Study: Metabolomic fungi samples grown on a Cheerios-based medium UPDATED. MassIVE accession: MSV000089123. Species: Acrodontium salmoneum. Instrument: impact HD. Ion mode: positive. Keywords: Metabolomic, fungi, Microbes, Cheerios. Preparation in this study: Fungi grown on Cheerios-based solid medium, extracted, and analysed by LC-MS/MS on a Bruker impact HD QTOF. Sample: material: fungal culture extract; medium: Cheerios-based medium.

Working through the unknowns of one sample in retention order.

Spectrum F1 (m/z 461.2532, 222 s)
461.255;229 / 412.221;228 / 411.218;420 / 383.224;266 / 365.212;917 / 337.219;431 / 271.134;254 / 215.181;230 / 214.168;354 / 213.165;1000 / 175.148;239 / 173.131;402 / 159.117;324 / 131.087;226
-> Fragments with one fitting formula: 159.117 C12H15+, 131.087 C10H11+.

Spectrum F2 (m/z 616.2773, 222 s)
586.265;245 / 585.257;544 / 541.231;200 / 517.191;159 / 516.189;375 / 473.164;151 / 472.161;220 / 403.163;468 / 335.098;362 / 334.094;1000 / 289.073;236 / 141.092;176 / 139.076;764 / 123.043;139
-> Ion formula probably C32H42NO11+.
Peaks: m/z 139.076 C8H11O2+; m/z 141.092 C8H13O2+; m/z 289.073 C15H13O6+; m/z 334.094 C16H16NO7+; m/z 403.163 C18H27O10+; m/z 472.161 C24H26NO9+; m/z 516.189 C26H30NO10+; m/z 541.231 C29H35NO9+•; m/z 585.257 C31H39NO10+•; m/z 586.265 C31H40NO10+ (loss of CH2O)

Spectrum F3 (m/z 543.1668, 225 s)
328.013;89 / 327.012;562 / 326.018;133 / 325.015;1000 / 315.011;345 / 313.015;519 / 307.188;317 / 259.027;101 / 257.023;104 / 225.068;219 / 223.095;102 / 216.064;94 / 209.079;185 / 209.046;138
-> Not annotated.
